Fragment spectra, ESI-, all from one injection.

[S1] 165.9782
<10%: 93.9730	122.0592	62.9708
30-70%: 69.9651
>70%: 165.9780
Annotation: Likely inorganic or metal-containing ion. Estimated probability 0.65. RT 22.2 min. Energy setting: 21.5.

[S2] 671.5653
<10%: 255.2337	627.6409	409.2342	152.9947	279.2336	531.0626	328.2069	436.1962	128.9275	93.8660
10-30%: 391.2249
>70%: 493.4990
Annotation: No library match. Formula candidates: C42H76N2O2P- (score 0.32, explains 48%); C40H79O5S- (score 0.10, explains 48%). The spectrum may be mixed. RT 26.8 min. Energy setting: 21.5.

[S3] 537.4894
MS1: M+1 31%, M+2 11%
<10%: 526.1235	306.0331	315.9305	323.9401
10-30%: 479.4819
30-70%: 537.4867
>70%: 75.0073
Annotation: Ion formula probably C34H65O4-. RT 24.2 min. Energy setting: 21.5.

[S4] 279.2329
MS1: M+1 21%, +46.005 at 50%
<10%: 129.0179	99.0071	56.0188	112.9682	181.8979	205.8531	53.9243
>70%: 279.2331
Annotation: Ion formula C18H31O2-; adduct and structure open. Possibly formed in the source. RT 20.2 min. Energy setting: 21.5.

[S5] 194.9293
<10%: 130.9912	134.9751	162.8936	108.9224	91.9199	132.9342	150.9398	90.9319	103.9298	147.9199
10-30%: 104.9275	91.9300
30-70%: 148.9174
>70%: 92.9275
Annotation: Likely inorganic or metal-containing ion. Estimated probability 0.80. The spectrum may be mixed. RT 22.2 min. Energy setting: 21.5.

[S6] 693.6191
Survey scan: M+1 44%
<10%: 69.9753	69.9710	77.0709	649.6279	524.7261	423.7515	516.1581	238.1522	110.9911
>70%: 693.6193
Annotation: Likely inorganic or metal-containing ion. Estimated probability 0.65. RT 26.3 min. Energy setting: 21.5.

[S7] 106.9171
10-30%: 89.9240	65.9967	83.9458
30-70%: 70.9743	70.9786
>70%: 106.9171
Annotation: Likely inorganic or metal-containing ion. Estimated probability 0.65. RT 26.0 min. Energy setting: 21.5.

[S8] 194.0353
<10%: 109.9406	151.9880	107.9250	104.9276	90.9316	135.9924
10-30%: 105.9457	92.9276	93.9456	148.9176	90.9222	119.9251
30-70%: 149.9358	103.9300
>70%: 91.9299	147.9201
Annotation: Likely inorganic or metal-containing ion. Estimated probability 0.80. The spectrum may be mixed. RT 18.0 min. Energy setting: 21.5.

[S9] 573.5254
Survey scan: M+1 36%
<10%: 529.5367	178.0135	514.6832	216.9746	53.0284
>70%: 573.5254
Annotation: Likely inorganic or metal-containing ion. Estimated probability 0.65. RT 26.4 min. Energy setting: 21.5.

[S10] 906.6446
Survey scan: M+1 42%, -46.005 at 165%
<10%: 241.0117 [C6H10O8P-]	862.5829 [C45H85NO12P-]	296.7879	194.7755	304.2239
>70%: 906.6442 [precursor]
Annotation: Ion formula probably C48H93NO12P-. Estimated probability 0.81. RT 18.7 min. Energy setting: 21.5.

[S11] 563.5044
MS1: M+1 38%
<10%: 69.2553	57.7251	97.2648	519.5953	73.4787	341.6420
10-30%: 69.2510
>70%: 519.5150 [C35H67O2-]
Annotation: Ion formula C36H67O4-; adduct and structure open. This scan alone may not settle the call. Estimated probability 0.94. RT 23.3 min. Energy setting: 21.5.

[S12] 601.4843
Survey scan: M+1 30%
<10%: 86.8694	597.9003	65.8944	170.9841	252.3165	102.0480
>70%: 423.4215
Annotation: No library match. Formula candidates: C38H65O5- (score 0.78, explains 42%). Top candidate: [M-H]- of C38H66O5. RT 24.1 min. Energy setting: 21.5.

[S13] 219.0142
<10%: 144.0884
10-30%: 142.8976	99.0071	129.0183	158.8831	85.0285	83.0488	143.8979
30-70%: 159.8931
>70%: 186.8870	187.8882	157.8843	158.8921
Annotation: Likely inorganic or metal-containing ion. Estimated probability 0.80. RT 18.9 min. Energy setting: 21.5.

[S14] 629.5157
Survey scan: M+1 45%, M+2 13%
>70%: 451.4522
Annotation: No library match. Formula candidates: C40H69O5- (score 0.83, explains 58%). Top candidate: [M-H]- of C40H70O5. RT 25.2 min. Energy setting: 21.5.

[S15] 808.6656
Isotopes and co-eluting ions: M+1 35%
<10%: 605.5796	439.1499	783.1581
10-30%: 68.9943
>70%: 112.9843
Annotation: Ion formula probably C46H91NNaO8-. Another ion of the same compound would help confirm this. RT 25.4 min. Energy setting: 21.5.

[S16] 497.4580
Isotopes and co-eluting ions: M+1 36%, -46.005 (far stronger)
<10%: 50.1621	78.2195	259.4128	73.0904
10-30%: 70.4911
>70%: 451.4526 [C30H59O2-]
Annotation: Ion formula C31H61O4-; adduct and structure open. This scan alone may not settle the call. Estimated probability 0.98. RT 25.2 min. Energy setting: 21.5.

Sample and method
Source: Solanum lycopersicum
Mass spectrometer: Thermo Q Exactive Plus Orbitrap
This injection: treatment: hypoxia (48 h waterlogging); material: roots; method: C30 reversed phase, negative mode; strain: Moneymaker; extract: isopropanol/chloroform/methanol lipid extraction; chromatography: Reversed phase; Thermo Accucore C30 (150 x 2.1mm,2.6um)
Dataset: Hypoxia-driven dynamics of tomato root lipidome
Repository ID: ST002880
